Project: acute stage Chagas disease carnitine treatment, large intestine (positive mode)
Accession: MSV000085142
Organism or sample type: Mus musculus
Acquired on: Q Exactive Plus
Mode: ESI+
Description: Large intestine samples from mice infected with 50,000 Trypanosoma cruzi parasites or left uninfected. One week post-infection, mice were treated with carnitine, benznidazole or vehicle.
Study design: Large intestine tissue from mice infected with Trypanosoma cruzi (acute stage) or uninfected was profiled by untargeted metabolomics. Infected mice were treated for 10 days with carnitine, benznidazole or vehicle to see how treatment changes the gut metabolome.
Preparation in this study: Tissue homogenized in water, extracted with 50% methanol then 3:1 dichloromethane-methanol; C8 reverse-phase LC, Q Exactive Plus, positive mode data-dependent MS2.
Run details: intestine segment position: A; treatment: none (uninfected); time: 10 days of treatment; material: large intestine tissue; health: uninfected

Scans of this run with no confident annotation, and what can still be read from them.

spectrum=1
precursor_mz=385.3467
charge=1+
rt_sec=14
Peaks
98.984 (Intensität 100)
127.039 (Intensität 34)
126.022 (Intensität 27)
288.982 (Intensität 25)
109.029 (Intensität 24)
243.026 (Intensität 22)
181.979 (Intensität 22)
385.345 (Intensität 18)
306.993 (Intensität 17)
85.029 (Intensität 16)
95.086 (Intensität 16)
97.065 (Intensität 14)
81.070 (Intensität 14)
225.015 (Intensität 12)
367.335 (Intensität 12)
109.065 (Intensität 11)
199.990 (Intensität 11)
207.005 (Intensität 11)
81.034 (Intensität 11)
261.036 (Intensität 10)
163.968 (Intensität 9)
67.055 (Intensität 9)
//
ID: Ion C27H45O+, likely [M+H]+ of C27H44O; structure open. Some main peaks are unassigned, so the spectrum may be mixed.

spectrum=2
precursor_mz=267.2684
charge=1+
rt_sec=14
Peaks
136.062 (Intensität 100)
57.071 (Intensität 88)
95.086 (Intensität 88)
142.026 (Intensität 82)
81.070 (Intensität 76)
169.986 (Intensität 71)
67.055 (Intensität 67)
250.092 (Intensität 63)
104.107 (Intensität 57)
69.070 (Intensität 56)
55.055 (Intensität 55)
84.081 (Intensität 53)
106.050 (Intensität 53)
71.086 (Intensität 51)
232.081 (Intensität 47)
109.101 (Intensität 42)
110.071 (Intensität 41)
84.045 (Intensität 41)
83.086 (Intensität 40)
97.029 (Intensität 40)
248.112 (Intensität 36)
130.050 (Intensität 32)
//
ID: By mass alone: 109.101 C8H13+, 95.086 C7H11+, 83.086 C6H11+, 81.070 C6H9+, 71.086 C5H11+, 69.070 C5H9+, 67.055 C5H7+, 57.071 C4H9+, 55.055 C4H7+.

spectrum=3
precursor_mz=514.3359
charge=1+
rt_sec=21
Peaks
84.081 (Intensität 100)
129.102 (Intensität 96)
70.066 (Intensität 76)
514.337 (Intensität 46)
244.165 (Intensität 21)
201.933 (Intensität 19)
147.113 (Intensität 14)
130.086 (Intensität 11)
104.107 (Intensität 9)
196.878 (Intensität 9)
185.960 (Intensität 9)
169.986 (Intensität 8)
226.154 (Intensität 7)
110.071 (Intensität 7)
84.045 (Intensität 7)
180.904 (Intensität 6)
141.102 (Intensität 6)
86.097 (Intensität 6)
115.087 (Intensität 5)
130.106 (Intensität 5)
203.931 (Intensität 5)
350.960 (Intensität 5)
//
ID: By mass alone: 147.113 C6H15N2O2+, 115.087 C5H11N2O+, 110.071 C5H8N3+, 104.107 C5H14NO+, 86.097 C5H12N+, 84.081 C5H10N+, 84.045 C4H6NO+, 70.066 C4H8N+. Commonly read as 84.081 (lysine or pipecolate immonium), 70.066 (proline immonium), though other structures fit.

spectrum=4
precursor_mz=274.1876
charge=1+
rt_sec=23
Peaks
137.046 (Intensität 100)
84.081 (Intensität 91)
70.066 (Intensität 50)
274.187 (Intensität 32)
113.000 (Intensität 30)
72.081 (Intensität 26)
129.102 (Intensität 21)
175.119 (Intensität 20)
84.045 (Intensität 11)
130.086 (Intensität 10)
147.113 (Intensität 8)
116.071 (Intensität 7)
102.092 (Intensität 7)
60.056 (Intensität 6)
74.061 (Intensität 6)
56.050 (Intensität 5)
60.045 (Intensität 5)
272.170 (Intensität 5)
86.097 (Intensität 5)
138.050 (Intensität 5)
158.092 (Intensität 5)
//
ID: Ion C11H24N5O3+, likely [M+H]+ of C11H23N5O3; structure open.
Peak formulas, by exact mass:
- m/z 274.187 C11H24N5O3+ (precursor)
- m/z 175.119 C6H15N4O2+ loss of C5H9NO
- m/z 158.092 C6H12N3O2+
- m/z 147.113 C6H15N2O2+
- m/z 137.046 C5H5N4O+
- m/z 130.086 C6H12NO2+
- m/z 129.102 C6H13N2O+
- m/z 116.071 C5H10NO2+
- m/z 102.092 C5H12NO+
- m/z 86.097 C5H12N+
- m/z 84.081 C5H10N+
- m/z 84.045 C4H6NO+
- m/z 74.061 C3H8NO+
- m/z 72.081 C4H10N+
- m/z 70.066 C4H8N+
- m/z 60.045 C2H6NO+
- m/z 56.050 C3H6N+

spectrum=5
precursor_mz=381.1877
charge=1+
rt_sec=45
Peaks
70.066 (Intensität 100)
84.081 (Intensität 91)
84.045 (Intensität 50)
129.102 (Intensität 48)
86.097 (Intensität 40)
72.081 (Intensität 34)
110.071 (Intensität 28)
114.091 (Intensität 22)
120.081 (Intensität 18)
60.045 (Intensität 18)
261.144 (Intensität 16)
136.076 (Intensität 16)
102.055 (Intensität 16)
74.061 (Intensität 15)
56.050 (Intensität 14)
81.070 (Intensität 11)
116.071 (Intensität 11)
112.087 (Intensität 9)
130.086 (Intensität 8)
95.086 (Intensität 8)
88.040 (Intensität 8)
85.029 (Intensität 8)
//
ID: By mass alone: 120.081 C8H10N+, 116.071 C5H10NO2+, 112.087 C5H10N3+, 102.055 C4H8NO2+, 95.086 C7H11+, 88.040 C3H6NO2+, 86.097 C5H12N+, 85.029 C4H5O2+, 84.081 C5H10N+, 84.045 C4H6NO+, 81.070 C6H9+, 74.061 C3H8NO+, 72.081 C4H10N+, 70.066 C4H8N+, 60.045 C2H6NO+, 56.050 C3H6N+. Commonly read as 120.081 (phenylalanine immonium), 86.097 (leucine or isoleucine immonium), 84.081 (lysine or pipecolate immonium), though other structures fit.

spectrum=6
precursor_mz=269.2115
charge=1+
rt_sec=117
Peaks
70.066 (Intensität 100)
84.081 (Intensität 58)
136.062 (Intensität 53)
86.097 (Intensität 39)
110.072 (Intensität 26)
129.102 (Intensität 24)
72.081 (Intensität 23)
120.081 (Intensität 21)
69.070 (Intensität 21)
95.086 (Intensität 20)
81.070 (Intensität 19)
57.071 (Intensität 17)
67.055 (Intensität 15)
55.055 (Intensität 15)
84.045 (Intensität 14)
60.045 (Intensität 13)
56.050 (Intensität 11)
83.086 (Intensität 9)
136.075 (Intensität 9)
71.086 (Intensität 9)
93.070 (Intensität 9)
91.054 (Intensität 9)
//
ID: By mass alone: 95.086 C7H11+, 93.070 C7H9+, 83.086 C6H11+, 81.070 C6H9+, 71.086 C5H11+, 69.070 C5H9+, 67.055 C5H7+, 60.045 C2H6NO+, 57.071 C4H9+, 56.050 C3H6N+, 55.055 C4H7+.

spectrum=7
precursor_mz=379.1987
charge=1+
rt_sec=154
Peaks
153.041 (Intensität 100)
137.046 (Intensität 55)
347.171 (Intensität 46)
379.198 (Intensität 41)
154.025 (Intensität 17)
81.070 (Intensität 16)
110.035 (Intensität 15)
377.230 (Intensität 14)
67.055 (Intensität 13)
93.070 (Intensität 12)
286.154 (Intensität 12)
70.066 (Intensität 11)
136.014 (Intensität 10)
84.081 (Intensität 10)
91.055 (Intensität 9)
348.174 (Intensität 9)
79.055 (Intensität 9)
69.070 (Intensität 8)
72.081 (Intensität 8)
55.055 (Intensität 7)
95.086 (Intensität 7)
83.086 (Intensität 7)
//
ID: Candidate ion formulas, none certain: C18H27N4O5+ (92% of fragment height). By mass alone: 95.086 C7H11+, 93.070 C7H9+, 91.055 C7H7+, 84.081 C5H10N+, 83.086 C6H11+, 81.070 C6H9+, 79.055 C6H7+, 72.081 C4H10N+, 70.066 C4H8N+, 69.070 C5H9+, 67.055 C5H7+, 55.055 C4H7+.

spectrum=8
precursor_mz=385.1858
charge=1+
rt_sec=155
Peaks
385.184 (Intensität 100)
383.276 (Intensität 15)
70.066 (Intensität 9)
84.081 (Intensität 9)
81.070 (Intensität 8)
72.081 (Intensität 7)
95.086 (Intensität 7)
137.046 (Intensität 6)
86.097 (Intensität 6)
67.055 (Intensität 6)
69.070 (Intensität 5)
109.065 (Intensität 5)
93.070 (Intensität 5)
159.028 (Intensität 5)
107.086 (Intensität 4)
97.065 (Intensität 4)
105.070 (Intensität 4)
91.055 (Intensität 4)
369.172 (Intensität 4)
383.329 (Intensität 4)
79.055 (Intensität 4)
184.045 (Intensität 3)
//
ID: By mass alone: 107.086 C8H11+, 105.070 C8H9+, 97.065 C6H9O+, 95.086 C7H11+, 93.070 C7H9+, 91.055 C7H7+, 86.097 C5H12N+, 84.081 C5H10N+, 81.070 C6H9+, 79.055 C6H7+, 72.081 C4H10N+, 70.066 C4H8N+, 69.070 C5H9+, 67.055 C5H7+. Commonly read as 91.055 (benzyl or tropylium), 86.097 (leucine or isoleucine immonium), 84.081 (lysine or pipecolate immonium), though other structures fit.

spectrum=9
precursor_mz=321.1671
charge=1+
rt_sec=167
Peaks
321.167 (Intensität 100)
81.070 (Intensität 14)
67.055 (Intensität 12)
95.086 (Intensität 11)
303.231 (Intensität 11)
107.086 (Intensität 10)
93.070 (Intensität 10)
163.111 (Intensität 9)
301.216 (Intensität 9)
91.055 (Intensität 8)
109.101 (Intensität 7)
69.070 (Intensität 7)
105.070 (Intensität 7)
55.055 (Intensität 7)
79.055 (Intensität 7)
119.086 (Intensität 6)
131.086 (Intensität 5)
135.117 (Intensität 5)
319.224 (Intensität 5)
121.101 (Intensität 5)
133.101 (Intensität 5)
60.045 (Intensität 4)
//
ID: By mass alone: 135.117 C10H15+, 133.101 C10H13+, 131.086 C10H11+, 121.101 C9H13+, 119.086 C9H11+, 109.101 C8H13+, 107.086 C8H11+, 105.070 C8H9+, 95.086 C7H11+, 93.070 C7H9+, 91.055 C7H7+, 81.070 C6H9+, 79.055 C6H7+, 69.070 C5H9+, 67.055 C5H7+, 60.045 C2H6NO+, 55.055 C4H7+. Commonly read as 91.055 (benzyl or tropylium), though other structures fit.

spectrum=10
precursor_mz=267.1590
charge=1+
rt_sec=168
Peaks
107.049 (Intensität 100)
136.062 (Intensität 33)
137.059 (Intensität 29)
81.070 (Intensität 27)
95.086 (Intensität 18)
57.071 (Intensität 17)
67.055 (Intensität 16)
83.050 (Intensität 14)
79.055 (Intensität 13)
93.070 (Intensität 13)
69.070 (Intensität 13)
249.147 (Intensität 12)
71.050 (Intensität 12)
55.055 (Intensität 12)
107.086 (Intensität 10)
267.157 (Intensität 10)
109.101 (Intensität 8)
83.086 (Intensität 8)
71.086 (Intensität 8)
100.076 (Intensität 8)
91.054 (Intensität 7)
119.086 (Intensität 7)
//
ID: Ion C15H23O4+, likely [M+H]+ of C15H22O4; structure open.
Peak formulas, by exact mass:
- m/z 267.157 C15H23O4+ (precursor)
- m/z 137.059 C8H9O2+
- m/z 119.086 C9H11+
- m/z 109.101 C8H13+
- m/z 107.086 C8H11+
- m/z 107.049 C7H7O+
- m/z 95.086 C7H11+
- m/z 93.070 C7H9+
- m/z 91.054 C7H7+
- m/z 83.086 C6H11+
- m/z 83.050 C5H7O+
- m/z 81.070 C6H9+
- m/z 79.055 C6H7+
- m/z 71.086 C5H11+
- m/z 71.050 C4H7O+
- m/z 69.070 C5H9+
- m/z 67.055 C5H7+
- m/z 57.071 C4H9+
- m/z 55.055 C4H7+

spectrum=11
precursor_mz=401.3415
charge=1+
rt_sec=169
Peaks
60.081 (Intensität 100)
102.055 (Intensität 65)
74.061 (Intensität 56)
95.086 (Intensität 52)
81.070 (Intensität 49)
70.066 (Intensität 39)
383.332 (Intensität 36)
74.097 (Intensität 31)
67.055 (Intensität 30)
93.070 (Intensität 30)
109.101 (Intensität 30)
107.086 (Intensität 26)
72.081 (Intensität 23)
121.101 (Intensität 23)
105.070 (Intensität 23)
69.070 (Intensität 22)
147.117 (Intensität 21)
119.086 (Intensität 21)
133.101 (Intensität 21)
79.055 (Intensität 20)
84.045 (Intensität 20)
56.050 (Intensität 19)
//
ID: Mass differences fit H2O to 383.332. By mass alone: 147.117 C11H15+, 133.101 C10H13+, 121.101 C9H13+, 119.086 C9H11+, 109.101 C8H13+, 107.086 C8H11+, 105.070 C8H9+, 102.055 C4H8NO2+, 95.086 C7H11+, 93.070 C7H9+, 84.045 C4H6NO+, 81.070 C6H9+, 79.055 C6H7+, 74.097 C4H12N+, 74.061 C3H8NO+, 72.081 C4H10N+, 70.066 C4H8N+, 69.070 C5H9+, 67.055 C5H7+, 60.081 C3H10N+, 56.050 C3H6N+. Commonly read as 84.045 (glutamate or glutamine fragment), 70.066 (proline immonium), though other structures fit.

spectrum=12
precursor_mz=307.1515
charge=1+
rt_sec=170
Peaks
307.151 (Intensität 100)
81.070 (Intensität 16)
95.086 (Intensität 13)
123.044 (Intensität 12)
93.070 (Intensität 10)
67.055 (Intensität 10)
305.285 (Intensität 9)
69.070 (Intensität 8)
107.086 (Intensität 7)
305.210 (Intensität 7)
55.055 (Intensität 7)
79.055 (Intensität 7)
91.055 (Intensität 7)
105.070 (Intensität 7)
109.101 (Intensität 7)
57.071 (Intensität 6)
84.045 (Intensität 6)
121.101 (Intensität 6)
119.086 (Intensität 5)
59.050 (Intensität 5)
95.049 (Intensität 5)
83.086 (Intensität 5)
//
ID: By mass alone: 121.101 C9H13+, 119.086 C9H11+, 109.101 C8H13+, 107.086 C8H11+, 105.070 C8H9+, 95.086 C7H11+, 93.070 C7H9+, 91.055 C7H7+, 84.045 C4H6NO+, 83.086 C6H11+, 81.070 C6H9+, 79.055 C6H7+, 69.070 C5H9+, 67.055 C5H7+, 59.050 C3H7O+, 57.071 C4H9+, 55.055 C4H7+. Commonly read as 91.055 (benzyl or tropylium), 84.045 (glutamate or glutamine fragment), though other structures fit.

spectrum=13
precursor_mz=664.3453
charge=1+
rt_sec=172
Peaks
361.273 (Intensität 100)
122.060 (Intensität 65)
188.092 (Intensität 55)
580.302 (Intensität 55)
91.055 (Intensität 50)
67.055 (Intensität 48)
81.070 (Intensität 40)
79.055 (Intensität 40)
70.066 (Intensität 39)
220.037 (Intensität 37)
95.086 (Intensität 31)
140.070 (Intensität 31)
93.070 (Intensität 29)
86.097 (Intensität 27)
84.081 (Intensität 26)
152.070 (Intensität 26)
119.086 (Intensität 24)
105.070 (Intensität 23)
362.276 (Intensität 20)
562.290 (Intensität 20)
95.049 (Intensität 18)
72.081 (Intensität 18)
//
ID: Ion C31H55NO12P+, likely [M+H]+ of C31H54NO12P; structure open.
Candidates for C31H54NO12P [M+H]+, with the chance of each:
- CCCCCC=CCC=CCC=CCC=CCCCC(=O)OC(CO)COP(=O)(O)OCCNCC1(O)OCC(O)C(O)C1O (in silico) 14%
- CCCCCC=CCC=CCC=CCC=CCCCC(=O)OCC(O)COP(=O)(O)OCCNCC1(O)OCC(O)C(O)C1O (in silico) 8%
- none of these 78%
Peak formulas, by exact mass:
- m/z 361.273 C23H37O3+
- m/z 220.037 C7H11NO5P+
- m/z 188.092 C8H14NO4+
- m/z 152.070 C8H10NO2+
- m/z 140.070 C7H10NO2+
- m/z 122.060 C7H8NO+
- m/z 119.086 C9H11+
- m/z 105.070 C8H9+
- m/z 95.086 C7H11+
- m/z 95.049 C6H7O+
- m/z 93.070 C7H9+
- m/z 91.055 C7H7+
- m/z 86.097 C5H12N+
- m/z 84.081 C5H10N+
- m/z 81.070 C6H9+
- m/z 79.055 C6H7+
- m/z 72.081 C4H10N+
- m/z 70.066 C4H8N+
- m/z 67.055 C5H7+

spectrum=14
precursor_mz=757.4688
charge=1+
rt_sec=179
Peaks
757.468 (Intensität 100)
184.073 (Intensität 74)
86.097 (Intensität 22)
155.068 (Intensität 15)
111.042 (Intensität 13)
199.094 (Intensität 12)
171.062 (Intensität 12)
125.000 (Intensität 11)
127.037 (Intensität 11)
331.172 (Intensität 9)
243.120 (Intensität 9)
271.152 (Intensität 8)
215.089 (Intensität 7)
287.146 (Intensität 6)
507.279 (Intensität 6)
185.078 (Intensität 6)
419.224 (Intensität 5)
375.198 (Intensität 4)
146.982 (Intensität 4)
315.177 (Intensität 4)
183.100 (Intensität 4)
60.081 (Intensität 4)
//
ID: By mass alone: 86.097 C5H12N+, 60.081 C3H10N+.

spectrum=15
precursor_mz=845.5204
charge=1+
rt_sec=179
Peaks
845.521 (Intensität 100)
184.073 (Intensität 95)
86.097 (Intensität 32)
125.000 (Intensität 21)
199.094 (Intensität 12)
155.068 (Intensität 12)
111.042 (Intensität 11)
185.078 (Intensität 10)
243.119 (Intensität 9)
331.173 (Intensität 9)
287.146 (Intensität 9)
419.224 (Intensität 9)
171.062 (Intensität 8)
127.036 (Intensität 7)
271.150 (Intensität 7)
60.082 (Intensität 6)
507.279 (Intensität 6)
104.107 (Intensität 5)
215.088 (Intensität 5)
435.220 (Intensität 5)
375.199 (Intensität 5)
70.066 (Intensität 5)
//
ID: By mass alone: 104.107 C5H14NO+, 86.097 C5H12N+, 70.066 C4H8N+, 60.082 C3H10N+.
